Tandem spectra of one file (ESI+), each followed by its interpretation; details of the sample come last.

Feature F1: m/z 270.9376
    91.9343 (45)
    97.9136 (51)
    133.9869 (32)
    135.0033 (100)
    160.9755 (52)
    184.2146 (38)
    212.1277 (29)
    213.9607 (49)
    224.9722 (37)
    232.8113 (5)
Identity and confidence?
Likely inorganic or metal-containing ion. Eluted at 9.9 min.

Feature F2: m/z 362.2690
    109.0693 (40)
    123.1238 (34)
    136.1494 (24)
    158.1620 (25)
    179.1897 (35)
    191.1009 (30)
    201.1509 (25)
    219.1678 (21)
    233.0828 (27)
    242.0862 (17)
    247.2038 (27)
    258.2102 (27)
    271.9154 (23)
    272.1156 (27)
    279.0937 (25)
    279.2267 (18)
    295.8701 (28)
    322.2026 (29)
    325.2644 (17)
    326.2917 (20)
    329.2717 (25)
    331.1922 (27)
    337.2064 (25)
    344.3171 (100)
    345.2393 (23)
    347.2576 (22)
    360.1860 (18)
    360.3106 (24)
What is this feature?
Tentative composition C22H36NO3+. Some main peaks are unassigned, so the spectrum may be mixed. Eluted at 5.4 min.

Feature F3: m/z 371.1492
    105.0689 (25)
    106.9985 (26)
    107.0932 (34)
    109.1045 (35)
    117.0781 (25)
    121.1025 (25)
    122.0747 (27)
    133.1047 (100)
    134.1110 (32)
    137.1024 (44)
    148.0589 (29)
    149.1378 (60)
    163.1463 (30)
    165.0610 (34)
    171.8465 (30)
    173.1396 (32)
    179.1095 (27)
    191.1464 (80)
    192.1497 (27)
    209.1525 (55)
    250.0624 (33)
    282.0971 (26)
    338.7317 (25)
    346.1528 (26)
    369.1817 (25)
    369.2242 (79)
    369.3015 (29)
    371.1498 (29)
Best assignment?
Tentative composition C21H23O6+. This spectrum alone may not be enough to confirm it. Some main peaks are unassigned, so the spectrum may be mixed. Eluted at 3.1 min.

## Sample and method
Sample origin: Homo sapiens
MS platform: maXis
Clinical group: healthy
Extract: ethanol-water (1:1)
Material: skin swab
Method: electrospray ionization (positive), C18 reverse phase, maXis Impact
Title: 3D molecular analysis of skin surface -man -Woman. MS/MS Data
